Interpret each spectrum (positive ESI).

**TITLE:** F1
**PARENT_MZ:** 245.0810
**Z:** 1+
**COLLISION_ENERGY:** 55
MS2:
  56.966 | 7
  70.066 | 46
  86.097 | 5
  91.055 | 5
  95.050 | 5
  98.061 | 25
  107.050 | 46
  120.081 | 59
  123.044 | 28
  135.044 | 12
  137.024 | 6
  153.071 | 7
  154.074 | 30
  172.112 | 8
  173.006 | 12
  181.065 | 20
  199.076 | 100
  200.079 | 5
Losses from the precursor: CH2O2 to 199.076. By mass alone: 153.071 C12H9+, 123.044 C7H7O2+, 107.050 C7H7O+, 98.061 C5H8NO+, 70.066 C4H8N+. Possible markers: 70.066 (proline immonium). Formula: undetermined. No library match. The spectrum may be mixed. It comes off at 382 s.

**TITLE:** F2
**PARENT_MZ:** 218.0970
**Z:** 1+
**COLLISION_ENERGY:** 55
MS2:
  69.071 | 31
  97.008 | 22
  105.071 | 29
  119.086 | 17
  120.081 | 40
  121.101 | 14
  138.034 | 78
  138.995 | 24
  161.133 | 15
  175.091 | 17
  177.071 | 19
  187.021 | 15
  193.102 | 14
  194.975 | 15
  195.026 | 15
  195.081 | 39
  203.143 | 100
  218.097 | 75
Losses from the precursor: HNCO to 175.091. By mass alone: 69.071 C5H9+. Formula: undetermined. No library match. It comes off at 382 s.

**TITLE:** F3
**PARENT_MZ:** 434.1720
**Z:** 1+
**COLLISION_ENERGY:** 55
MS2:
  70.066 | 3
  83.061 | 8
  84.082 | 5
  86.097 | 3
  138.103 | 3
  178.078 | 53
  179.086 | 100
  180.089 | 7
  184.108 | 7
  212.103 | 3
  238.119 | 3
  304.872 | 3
Best ion formula, uncertain: C24H24N3O5+. Confidence 0.57. The spectrum may be mixed. It comes off at 382 s.

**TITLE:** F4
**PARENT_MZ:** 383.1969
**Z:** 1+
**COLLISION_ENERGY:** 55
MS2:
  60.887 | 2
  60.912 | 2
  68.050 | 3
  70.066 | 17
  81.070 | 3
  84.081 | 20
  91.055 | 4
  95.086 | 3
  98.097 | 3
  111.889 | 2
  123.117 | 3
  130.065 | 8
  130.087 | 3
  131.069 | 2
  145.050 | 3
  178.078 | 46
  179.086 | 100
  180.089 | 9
Peaks explained: 179.086 C14H11+, 84.081 C5H10N+. C22H27N2O4+; most likely C22H26N2O4 as [M+H]+. No structure assigned. Likely class: Fluorenes. Confidence 0.89. It comes off at 382 s.

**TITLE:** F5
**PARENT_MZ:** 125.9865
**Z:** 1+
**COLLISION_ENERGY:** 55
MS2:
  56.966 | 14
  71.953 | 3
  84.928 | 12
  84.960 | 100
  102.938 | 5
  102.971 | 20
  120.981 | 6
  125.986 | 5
Probably not a sample metabolite as such: calcium adduct ion, CaC3H4NO2+. Confidence 0.65. It comes off at 383 s.

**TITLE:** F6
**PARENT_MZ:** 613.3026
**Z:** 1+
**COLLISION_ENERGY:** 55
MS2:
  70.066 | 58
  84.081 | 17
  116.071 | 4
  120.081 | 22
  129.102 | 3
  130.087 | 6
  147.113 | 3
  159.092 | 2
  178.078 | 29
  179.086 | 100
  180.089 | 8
Peaks explained: 179.086 C14H11+, 120.081 C8H10N+, 70.066 C4H8N+. Best ion formula, uncertain: C35H41N4O6+. Confidence 0.83. It comes off at 383 s.

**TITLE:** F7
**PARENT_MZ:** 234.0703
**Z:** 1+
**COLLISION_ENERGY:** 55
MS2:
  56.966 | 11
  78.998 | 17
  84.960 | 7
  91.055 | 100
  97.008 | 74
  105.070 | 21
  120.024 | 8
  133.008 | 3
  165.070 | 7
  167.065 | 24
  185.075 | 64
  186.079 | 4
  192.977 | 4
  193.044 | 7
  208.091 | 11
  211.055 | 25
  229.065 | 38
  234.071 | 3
By mass alone: 105.070 C8H9+, 91.055 C7H7+. Possible markers: 91.055 (benzyl or tropylium). Formula: undetermined. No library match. It comes off at 384 s.

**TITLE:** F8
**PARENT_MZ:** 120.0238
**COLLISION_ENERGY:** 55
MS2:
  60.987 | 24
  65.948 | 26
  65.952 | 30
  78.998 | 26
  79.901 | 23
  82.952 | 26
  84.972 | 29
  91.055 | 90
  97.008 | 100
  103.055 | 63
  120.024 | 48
Formula: undetermined. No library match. It comes off at 384 s.

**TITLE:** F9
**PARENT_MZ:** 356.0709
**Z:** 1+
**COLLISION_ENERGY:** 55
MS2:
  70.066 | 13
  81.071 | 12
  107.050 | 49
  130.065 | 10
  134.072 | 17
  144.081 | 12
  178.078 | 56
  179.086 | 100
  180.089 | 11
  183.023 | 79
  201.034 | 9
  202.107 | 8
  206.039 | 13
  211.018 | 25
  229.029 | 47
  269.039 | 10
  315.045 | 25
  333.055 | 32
By mass alone: 144.081 C10H10N+, 134.072 C7H8N3+, 107.050 C7H7O+, 81.071 C6H9+, 70.066 C4H8N+. Formula: undetermined. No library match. It comes off at 384 s.

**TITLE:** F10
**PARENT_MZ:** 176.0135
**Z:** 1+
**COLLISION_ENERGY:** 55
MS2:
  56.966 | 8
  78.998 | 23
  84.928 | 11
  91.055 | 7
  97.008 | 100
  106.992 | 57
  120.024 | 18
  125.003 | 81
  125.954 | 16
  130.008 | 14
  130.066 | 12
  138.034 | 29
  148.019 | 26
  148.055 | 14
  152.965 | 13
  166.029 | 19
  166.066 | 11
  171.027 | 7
Losses from the precursor: CO to 148.019, CH2O2 to 130.008. Formula: undetermined. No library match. It comes off at 384 s.

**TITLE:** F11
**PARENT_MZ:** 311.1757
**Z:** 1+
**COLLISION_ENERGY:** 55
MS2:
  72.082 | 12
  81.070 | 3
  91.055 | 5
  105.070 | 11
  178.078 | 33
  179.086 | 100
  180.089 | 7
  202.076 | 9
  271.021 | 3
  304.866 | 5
Main product ions: 179.086 C14H11+, 105.070 C8H9+, 72.082 C4H10N+. Tentatively NCCCCNC(=O)OCC1c2ccccc2-c2ccccc21 or a related isomer (C19H22N2O2, [M+H]+). Confidence 0.52. It comes off at 385 s.
Candidates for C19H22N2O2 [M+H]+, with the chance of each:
- 45% NCCCCNC(=O)OCC1c2ccccc2-c2ccccc21
- 55% something else

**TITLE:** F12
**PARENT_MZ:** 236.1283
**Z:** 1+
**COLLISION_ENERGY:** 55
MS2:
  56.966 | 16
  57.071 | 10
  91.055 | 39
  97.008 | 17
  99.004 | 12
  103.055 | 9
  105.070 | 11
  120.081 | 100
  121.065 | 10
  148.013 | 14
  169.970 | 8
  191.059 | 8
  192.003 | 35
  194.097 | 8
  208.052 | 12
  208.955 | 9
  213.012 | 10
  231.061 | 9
Best ion formula, uncertain: C13H18NO3+. Confidence 0.90. It comes off at 385 s.

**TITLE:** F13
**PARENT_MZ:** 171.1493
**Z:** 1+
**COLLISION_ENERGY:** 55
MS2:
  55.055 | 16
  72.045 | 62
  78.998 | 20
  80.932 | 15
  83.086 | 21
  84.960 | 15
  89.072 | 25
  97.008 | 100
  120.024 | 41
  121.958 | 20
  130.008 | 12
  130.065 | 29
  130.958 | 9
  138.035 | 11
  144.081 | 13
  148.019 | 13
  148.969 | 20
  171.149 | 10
Best ion formula, uncertain: C9H19N2O+. Some main peaks are unassigned, so the spectrum may be mixed. The spectrum may be mixed. It comes off at 385 s.

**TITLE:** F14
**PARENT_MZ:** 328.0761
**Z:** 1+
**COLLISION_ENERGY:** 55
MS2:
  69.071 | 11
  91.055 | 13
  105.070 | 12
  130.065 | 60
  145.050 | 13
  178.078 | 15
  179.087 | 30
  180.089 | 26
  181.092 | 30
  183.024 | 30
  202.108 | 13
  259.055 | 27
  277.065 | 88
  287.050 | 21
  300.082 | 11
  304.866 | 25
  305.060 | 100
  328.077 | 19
Losses from the precursor: CO to 300.082. By mass alone: 145.050 C6H9O4+, 130.065 C9H8N+, 105.070 C8H9+, 91.055 C7H7+, 69.071 C5H9+. Possible markers: 130.065 (indole methylene). Formula: undetermined. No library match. It comes off at 386 s.

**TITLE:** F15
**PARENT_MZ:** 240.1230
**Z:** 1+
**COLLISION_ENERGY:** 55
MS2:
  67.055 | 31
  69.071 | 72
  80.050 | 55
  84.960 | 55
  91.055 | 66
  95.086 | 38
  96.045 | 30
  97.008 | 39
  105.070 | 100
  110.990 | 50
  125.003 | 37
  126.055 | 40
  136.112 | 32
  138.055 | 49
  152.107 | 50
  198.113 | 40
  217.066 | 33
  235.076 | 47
Losses from the precursor: C2H2O to 198.113. C12H18NO4+; most likely C12H17NO4 as [M+H]+. No structure assigned. Confidence 0.76. It comes off at 387 s.

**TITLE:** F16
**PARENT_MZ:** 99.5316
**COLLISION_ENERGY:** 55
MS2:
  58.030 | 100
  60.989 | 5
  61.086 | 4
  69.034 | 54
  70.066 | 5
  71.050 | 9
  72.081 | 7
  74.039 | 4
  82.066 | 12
Formula: undetermined. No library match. The spectrum may be mixed. It comes off at 387 s.

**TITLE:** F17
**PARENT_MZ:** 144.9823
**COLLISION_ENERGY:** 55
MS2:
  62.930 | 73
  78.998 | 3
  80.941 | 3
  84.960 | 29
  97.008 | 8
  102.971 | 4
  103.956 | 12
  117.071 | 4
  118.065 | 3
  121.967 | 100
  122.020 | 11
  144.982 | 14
Likely inorganic or metal-containing ion. Confidence 0.80. It comes off at 387 s.

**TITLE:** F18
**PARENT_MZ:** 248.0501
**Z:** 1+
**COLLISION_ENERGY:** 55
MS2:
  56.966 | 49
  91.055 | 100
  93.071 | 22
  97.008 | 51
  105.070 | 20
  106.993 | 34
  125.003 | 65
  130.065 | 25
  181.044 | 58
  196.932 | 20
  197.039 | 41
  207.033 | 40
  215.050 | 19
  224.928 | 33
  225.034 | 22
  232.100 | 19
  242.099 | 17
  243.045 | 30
By mass alone: 130.065 C9H8N+, 105.070 C8H9+, 93.071 C7H9+, 91.055 C7H7+. Possible markers: 130.065 (indole methylene), 91.055 (benzyl or tropylium). Formula: undetermined. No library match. The spectrum may be mixed. It comes off at 387 s.

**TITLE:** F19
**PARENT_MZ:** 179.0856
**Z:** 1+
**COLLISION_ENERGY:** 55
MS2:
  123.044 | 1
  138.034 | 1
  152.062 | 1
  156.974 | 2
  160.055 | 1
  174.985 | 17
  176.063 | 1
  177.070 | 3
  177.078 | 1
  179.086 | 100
Best ion formula, uncertain: C14H11+. May be an in-source fragment. It comes off at 388 s.

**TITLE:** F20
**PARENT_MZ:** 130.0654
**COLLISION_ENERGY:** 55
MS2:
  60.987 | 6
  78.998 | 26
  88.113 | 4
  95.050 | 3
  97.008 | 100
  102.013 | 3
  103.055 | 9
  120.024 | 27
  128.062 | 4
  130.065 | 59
Ion formula C9H8N+; adduct and structure open. Some main peaks are unassigned, so the spectrum may be mixed. The spectrum may be mixed. It comes off at 388 s.

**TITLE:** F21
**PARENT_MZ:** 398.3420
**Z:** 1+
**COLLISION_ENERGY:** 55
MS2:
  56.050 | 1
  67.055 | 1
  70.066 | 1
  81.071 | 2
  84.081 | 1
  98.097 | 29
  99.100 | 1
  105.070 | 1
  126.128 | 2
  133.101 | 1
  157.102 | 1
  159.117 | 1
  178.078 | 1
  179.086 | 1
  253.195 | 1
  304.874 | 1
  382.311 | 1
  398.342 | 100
Fragment formulas: 382.311 C26H40NO+, 126.128 C8H16N+, 98.097 C6H12N+, 81.071 C6H9+. Tentatively Solanidine, CC1CCC2C(C)C3C(CC4C5CC=C6CC(O)CCC6(C)C5CCC43C)N2C1 or a related isomer (C27H43NO, [M+H]+). Confidence 0.66. It comes off at 389 s.
Candidates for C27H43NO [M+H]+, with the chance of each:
- 48% Solanidine, CC1CCC2C(C)C3C(CC4C5CC=C6CC(O)CCC6(C)C5CCC43C)N2C1
- 7% CC1CCC2C(C)C3(C)C4CCC5C(CC=C6CC(O)CCC65C)C4CC3N2C1
- 6% CC1CCC2C(C)C3CCC4C5CC=C6CC(O)CCC6(C)C5CCC34CN2C1
- 5% Veralinine, CC1CCC(C(C)C2(C)CCC3C2=CCC2C3CC=C3CC(O)CCC32C)NC1
- 4% CC1CCC2C(C)C3CCC4C(CC5C4CC=C4CC(O)CCC45C)C3CN2C1
- 30% something else

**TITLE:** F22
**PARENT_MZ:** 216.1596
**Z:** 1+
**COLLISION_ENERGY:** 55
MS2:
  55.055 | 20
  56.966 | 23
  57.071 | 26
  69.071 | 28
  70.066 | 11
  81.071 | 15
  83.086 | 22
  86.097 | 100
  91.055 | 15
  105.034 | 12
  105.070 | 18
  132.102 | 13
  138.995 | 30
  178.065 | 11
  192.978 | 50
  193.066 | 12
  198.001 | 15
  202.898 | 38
Fragment formulas: 105.070 C8H9+, 86.097 C5H12N+, 83.086 C6H11+, 69.071 C5H9+, 57.071 C4H9+, 55.055 C4H7+. Best ion formula, uncertain: C11H22NO3+. Confidence 0.58. It comes off at 389 s.

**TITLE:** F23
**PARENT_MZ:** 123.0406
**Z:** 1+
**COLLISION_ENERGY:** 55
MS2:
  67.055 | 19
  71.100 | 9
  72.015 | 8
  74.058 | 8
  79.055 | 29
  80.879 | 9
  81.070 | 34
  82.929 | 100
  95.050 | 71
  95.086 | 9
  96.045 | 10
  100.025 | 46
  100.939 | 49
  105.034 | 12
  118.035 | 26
Formula: undetermined. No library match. It comes off at 390 s.

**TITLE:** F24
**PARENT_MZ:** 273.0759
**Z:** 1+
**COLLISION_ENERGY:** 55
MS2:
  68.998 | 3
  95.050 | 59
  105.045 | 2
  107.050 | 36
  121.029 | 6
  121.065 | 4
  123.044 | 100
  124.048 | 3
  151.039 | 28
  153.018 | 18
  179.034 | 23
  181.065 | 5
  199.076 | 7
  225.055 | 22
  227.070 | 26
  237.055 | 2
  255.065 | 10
Losses from the precursor: CH2O2 to 227.070. [M+H]+ of C15H12O5; best candidate, uncertain: BIDD:ER0071, O=C1c2c(O)cc(O)cc2OCC1c1ccc(O)cc1. Confidence 0.51. It comes off at 390 s.
Candidates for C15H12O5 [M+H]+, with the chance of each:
- 51% BIDD:ER0071, O=C1c2c(O)cc(O)cc2OCC1c1ccc(O)cc1
- 18% 6-Hydroxydihydrodaidzein, O=C1c2cc(O)c(O)cc2OCC1c1ccc(O)cc1
- 5% 8-Hydroxydihydrodaidzein, O=C1c2ccc(O)c(O)c2OCC1c1ccc(O)cc1
- 4% 7,8-dihydroxy-3-(4-hydroxyphenyl)-3,4-dihydrochromen-2-one, O=C1Oc2c(ccc(O)c2O)CC1c1ccc(O)cc1
- 22% something else

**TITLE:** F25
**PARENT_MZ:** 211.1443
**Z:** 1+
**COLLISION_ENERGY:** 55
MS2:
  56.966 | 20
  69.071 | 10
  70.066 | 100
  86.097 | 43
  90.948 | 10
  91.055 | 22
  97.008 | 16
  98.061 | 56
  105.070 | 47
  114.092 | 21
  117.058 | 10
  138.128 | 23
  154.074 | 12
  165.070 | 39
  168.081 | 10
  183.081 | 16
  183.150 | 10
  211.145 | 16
Losses from the precursor: CO to 183.150. Tentatively Cyclo(proline-leucine), CC(C)CC1NC(=O)C2CCCN2C1=O or a related isomer (C11H18N2O2, [M+H]+). Likely class: Carboxylic acids and derivatives. Confidence 0.58. It comes off at 391 s.
Candidates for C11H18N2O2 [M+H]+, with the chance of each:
- 58% Cyclo(proline-leucine), CC(C)CC1NC(=O)C2CCCN2C1=O
- 42% something else

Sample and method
Source: Bacteroides thetaiotaomicron
Mass spectrometer: Thermo Q-Exactive HF
Study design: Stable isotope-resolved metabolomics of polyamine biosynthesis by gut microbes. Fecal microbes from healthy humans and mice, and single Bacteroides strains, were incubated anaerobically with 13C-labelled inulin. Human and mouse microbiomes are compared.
Strain: ATCC 29148
Method: Fmoc-derivatization-LC-HRMS
Time: 24 h
Treatment: 13C-labelled inulin tracer
Material: microbial cells
Project: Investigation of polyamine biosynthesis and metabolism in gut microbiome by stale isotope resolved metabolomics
